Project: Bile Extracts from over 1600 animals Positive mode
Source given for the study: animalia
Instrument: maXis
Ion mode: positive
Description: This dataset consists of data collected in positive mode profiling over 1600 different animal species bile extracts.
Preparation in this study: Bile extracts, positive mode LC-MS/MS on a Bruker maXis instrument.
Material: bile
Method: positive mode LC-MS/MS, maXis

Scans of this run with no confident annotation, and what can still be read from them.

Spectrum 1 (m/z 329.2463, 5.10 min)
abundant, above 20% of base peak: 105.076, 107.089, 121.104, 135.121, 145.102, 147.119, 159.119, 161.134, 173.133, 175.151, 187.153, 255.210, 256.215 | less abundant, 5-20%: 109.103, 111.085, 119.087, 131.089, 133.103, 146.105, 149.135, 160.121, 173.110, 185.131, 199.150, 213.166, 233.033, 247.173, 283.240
Composition C22H33O2+; not identified further. A better scan would help confirm this. Much of the strong signal is not assigned to this ion.

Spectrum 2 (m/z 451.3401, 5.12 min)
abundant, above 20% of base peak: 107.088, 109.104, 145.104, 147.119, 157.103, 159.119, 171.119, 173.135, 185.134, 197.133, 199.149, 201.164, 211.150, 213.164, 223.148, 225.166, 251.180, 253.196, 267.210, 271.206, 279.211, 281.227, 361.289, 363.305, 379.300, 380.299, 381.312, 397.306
Composition C27H47O5+; not identified further. A better scan would help confirm this.

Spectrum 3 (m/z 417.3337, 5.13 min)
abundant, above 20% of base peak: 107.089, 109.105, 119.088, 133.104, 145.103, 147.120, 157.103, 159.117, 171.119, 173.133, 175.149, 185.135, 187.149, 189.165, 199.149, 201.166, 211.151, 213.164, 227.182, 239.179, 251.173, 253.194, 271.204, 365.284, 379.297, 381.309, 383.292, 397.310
Composition C27H45O3+; not identified further.

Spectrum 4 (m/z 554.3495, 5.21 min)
abundant, above 20% of base peak: 126.023 [C2H8NO3S+], 133.104 [C7H17S+], 145.102 [C11H13+], 147.120 [C8H19S+], 159.119 [C9H19S+], 161.133 [C12H17+], 171.118 [C13H15+], 185.134, 187.150, 199.149 [C15H19+], 213.164 [C16H21+], 227.179 [C17H23+], 241.200 [C15H29S+], 253.195 [C19H25+], 255.208, 264.124 [C14H18NO4+], 281.221, 321.261 [C21H37S+], 365.322, 393.313 [C28H41O+ (C2H11NO5S lost)], 457.327, 504.307, 518.324, 519.332, 520.325 | less abundant, 5-20%: 197.134 [C15H17+], 201.167 [C12H25S+], 254.198
Composition C30H52NO6S+; not identified further.

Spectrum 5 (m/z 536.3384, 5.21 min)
abundant, above 20% of base peak: 109.105, 126.026, 132.104 [C6H14NO2+], 145.103, 148.006 [C4H6NO3S+], 159.120 [C9H19S+], 173.134 [C13H17+], 187.152 [C11H23S+], 199.144, 213.164 [C16H21+], 227.144 [C16H19O+], 227.180 [C17H23+], 253.195 [C19H25+], 255.209, 264.124, 281.218, 337.250, 381.314 [C27H41O+ (C3H9NO4S lost)], 393.308, 413.266 [C26H37O4+ (C4H13NOS lost)], 421.310 [C29H41O2+ (CH9NO3S lost)], 439.315, 457.323, 462.252, 468.344 [C30H46NO3+ (H4O2S lost)], 484.246, 518.321, 519.332
Best ion formula, uncertain: C30H50NO5S+. Class: Steroids and steroid derivatives. A better scan would help confirm this.

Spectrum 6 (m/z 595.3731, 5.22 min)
abundant, above 20% of base peak: 148.006, 188.072 [C11H10NO2+], 205.098 [C11H13N2O2+], 337.251, 540.306, 541.340 [C35H45N2O3+ (3 H2O lost)] | less abundant, 5-20%: 130.066 [C9H8N+], 159.066 [C7H11O4+], 159.094 [C10H11N2+], 189.073, 206.099, 209.128 [C11H17N2O2+], 213.162, 227.140 [C11H19N2O3+], 227.180 [C17H23+], 243.166, 287.140 [C16H19N2O3+], 319.241, 320.209 [C15H30NO6+], 320.249, 338.257, 535.240, 542.349 [C32H48NO6+ (C3H3N lost)], 553.254, 554.247, 558.325, 572.260, 577.330
[M+H]+ of C35H50N2O6; best candidate, uncertain: Trp-CA, CC(CCC(=O)NC(Cc1c[nH]c2ccccc12)C(=O)O)C1CCC2C3C(O)CC4CC(O)CCC4(C)C3CC(O)C12C. Class: Steroids and steroid derivatives.
Possible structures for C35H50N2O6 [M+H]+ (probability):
Trp-CA, CC(CCC(=O)NC(Cc1c[nH]c2ccccc12)C(=O)O)C1CCC2C3C(O)CC4CC(O)CCC4(C)C3CC(O)C12C: 0.66
not listed: 0.34

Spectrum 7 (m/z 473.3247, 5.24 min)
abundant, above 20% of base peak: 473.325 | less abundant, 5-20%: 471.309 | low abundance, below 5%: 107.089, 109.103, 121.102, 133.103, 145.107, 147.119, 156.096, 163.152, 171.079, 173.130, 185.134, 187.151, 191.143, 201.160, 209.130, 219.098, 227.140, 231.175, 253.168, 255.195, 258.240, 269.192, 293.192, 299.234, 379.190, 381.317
Composition C29H45O5+; not identified further. A better scan would help confirm this.

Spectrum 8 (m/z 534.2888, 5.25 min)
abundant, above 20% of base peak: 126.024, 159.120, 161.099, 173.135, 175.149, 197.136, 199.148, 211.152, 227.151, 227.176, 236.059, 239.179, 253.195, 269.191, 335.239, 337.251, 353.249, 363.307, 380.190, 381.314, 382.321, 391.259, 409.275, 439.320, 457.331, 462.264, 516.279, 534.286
Mass differences fit H2O to 516.279. No confident formula. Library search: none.

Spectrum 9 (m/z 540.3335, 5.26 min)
abundant, above 20% of base peak: 126.024, 148.006 [C4H6NO3S+], 159.120 [C9H19S+], 161.135 [C9H21S+], 199.150, 201.165 [C15H21+], 213.164 [C16H21+], 379.298 [C27H39O+ (C2H11NO5S lost)], 439.316, 440.323 [C25H46NO3S+ (C4H4O3 lost)], 441.328, 457.326, 458.318, 504.316 [C29H46NO4S+ (2 H2O lost)] | less abundant, 5-20%: 95.089, 145.103, 211.146, 215.178 [C16H23+], 227.182, 241.192, 248.098 [C10H18NO4S+], 250.107 [C13H16NO4+], 253.195 [C19H25+], 255.210 [C19H27+], 380.297, 413.264, 505.304 [C29H45O5S+ (H2O + NH3 lost)], 506.313
Best ion formula, uncertain: C29H50NO6S+. Class: Steroids and steroid derivatives.

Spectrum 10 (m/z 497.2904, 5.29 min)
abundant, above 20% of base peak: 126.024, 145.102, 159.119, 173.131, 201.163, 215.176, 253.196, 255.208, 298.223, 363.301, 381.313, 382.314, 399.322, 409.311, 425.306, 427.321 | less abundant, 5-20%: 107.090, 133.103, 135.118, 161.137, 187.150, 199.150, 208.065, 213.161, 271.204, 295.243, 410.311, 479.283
Best ion formula, uncertain: C27H45O6S+.

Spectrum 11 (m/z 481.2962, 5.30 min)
abundant, above 20% of base peak: 121.104, 126.024, 145.105 [C8H17S+], 147.118 [C11H15+], 159.119, 161.135, 171.119, 173.134 [C13H17+], 187.150 [C14H19+], 199.150 [C15H19+], 201.163 [C15H21+], 213.164 [C16H21+], 227.179 [C17H23+], 253.194 [C19H25+], 255.210 [C19H27+], 341.281 [C24H37O+ (C3H8O4S lost)], 365.323 [C24H45S+ (C3O5 lost)], 409.307, 410.309, 427.317 | less abundant, 5-20%: 107.088, 109.106, 133.104 [C7H17S+], 135.119 [C10H15+], 185.135, 215.180 [C16H23+], 383.327, 466.294
Ion C27H45O5S+, likely [M+H-2H2O]+ of C27H48O7S; structure open. Class: Steroids and steroid derivatives. A better scan would help confirm this.

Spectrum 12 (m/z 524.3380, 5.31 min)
abundant, above 20% of base peak: 109.106, 119.089 [C6H15S+], 121.104, 126.025, 133.100 [C10H13+], 135.118 [C10H15+], 145.103 [C11H13+], 147.115, 148.007 [C4H6NO3S+], 149.132 [C11H17+], 159.119, 161.134 [C12H17+], 163.148 [C12H19+], 173.132 [C13H17+], 175.150 [C13H19+], 187.149 [C14H19+], 189.159, 199.149 [C15H19+], 201.163 [C15H21+], 203.180 [C15H23+], 215.179 [C16H23+], 255.209 [C19H27+], 257.221, 283.239, 379.293, 381.307, 505.299, 506.329 [C29H48NO4S+ (H2O lost)]
Tentatively 3alpha,7alpha-dihydroxy-5beta-cholestan-26-oyl taurine, CC(CCCC(C)C1CCC2C3C(O)CC4CC(O)CCC4(C)C3CCC12C)C(=O)NCCS(=O)(=O)O or a related isomer (C29H51NO6S, [M+H-H2O]+). Class: Steroids and steroid derivatives.
Possible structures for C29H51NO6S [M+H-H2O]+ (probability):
3alpha,7alpha-dihydroxy-5beta-cholestan-26-oyl taurine, CC(CCCC(C)C1CCC2C3C(O)CC4CC(O)CCC4(C)C3CCC12C)C(=O)NCCS(=O)(=O)O: 0.41
not listed: 0.59

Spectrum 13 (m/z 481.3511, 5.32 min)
abundant, above 20% of base peak: 119.088, 133.104, 145.103 [C11H13+], 147.119, 159.118 [C12H15+], 161.136, 173.133 [C13H17+], 185.133 [C14H17+], 187.148 [C14H19+], 199.152, 201.166 [C15H21+], 213.165 [C16H21+], 215.180 [C16H23+], 227.181 [C17H23+], 253.194 [C19H25+], 255.210 [C19H27+], 281.227, 365.321 [C27H41+ (CH8O6 lost)], 409.309 [C28H41O2+ (H8O4 lost)], 410.309, 427.318 [C28H43O3+ (3 H2O lost)] | less abundant, 5-20%: 107.088 [C8H11+], 135.119 [C10H15+], 171.120, 271.204, 295.239, 363.302 [C27H39+ (CH10O6 lost)], 383.330 [C27H43O+ (CH6O5 lost)]
Tentatively COC(=O)C(C)CCC(O)C(C)C1CCC2C3C(O)CC4CC(O)CCC4(C)C3CC(O)C12C or a related isomer (C28H48O6, [M+H]+). Class: Steroids and steroid derivatives.
Possible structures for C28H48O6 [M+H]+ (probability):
COC(=O)C(C)CCC(O)C(C)C1CCC2C3C(O)CC4CC(O)CCC4(C)C3CC(O)C12C: 0.28
CC(CCC(C)(O)C(C)C(=O)O)C1CCC2C3C(O)CC4CC(O)CCC4(C)C3CC(O)C12C: 0.05
not listed: 0.67

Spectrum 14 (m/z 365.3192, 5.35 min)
abundant, above 20% of base peak: 107.086 [C8H11+], 119.088, 135.119 [C10H15+], 145.102 [C11H13+], 147.118 [C11H15+], 149.134 [C11H17+], 157.104, 159.120, 161.133 [C12H17+], 171.116 [C13H15+ (C14H26 lost)], 173.133 [C13H17+ (C14H24 lost)], 185.136, 187.150 [C14H19+ (C13H22 lost)], 199.150 [C15H19+ (C12H22 lost)], 201.166 [C15H21+ (C12H20 lost)], 213.166 [C16H21+ (C11H20 lost)], 215.181 [C16H23+ (C11H18 lost)], 227.182 [C17H23+ (C10H18 lost)], 253.194 [C19H25+ (C8H16 lost)], 254.203, 255.207, 257.224, 281.225 [C21H29+ (C6H12 lost)], 365.320 [C27H41+ precursor] | less abundant, 5-20%: 133.103 [C10H13+], 143.087 [C11H11+], 211.150 [C16H19+ (C11H22 lost)], 282.229
Best ion formula, uncertain: C27H41+.

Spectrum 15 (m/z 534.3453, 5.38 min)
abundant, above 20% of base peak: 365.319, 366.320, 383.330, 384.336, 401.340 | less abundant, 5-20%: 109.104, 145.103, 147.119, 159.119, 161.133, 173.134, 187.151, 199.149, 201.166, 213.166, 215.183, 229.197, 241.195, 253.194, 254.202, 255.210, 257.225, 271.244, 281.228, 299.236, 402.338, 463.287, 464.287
Best ion formula, uncertain: C27H52NO7S+.

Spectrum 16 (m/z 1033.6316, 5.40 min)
abundant, above 20% of base peak: 365.319 [C27H41+], 383.330 [C27H43O+], 384.334, 401.340 [C27H45O2+], 463.285, 481.295, 482.298 | less abundant, 5-20%: 366.323, 402.341, 441.331, 459.342, 462.268, 464.287, 480.278, 483.300, 495.271, 506.331, 517.309 | low abundance, below 5%: 385.334, 397.313, 415.322, 442.336, 465.288, 498.286, 499.309, 504.309, 516.298, 518.321
Best ion formula, uncertain: C54H97O14S2+.

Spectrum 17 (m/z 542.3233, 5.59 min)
abundant, above 20% of base peak: 184.075, 441.334 | less abundant, 5-20%: 104.110, 142.942, 253.191 [C12H30O3P+], 442.335 [C28H44NO3+ (H5O4P lost)], 459.349 | low abundance, below 5%: 95.083, 125.001 [C2H6O4P+], 145.103 [C11H13+], 148.005, 161.131 [C12H17+], 185.078, 189.171, 199.152, 201.165 [C15H21+], 203.178 [C15H23+], 215.180, 250.109, 255.209 [C19H27+], 381.312, 414.280, 442.285, 443.336, 460.354, 504.306, 539.230, 540.236
Ion C28H49NO7P+, likely [M+H]+ of C28H48NO7P; structure open. Class: Glycerophospholipids.

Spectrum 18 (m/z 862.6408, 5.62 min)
abundant, above 20% of base peak: 369.277 [C25H37O2+], 370.281, 387.288 [C25H39O3+], 388.291 | less abundant, 5-20%: 337.252 [C24H33O+], 405.298 [C25H41O4+], 440.335, 441.299 [C28H41O4+], 445.291 [C34H37+] | low abundance, below 5%: 371.284, 389.294, 406.301, 423.309, 442.300
Best ion formula, uncertain: C50H88NO10+. This ion alone may not settle the call.

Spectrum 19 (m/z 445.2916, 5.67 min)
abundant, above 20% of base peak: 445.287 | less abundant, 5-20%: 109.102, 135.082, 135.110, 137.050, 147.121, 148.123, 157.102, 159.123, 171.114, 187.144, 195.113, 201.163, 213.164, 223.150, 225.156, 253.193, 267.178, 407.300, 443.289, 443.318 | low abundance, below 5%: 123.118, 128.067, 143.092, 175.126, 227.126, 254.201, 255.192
By mass alone: 123.118 C9H15+, 109.102 C8H13+. No confident formula. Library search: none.
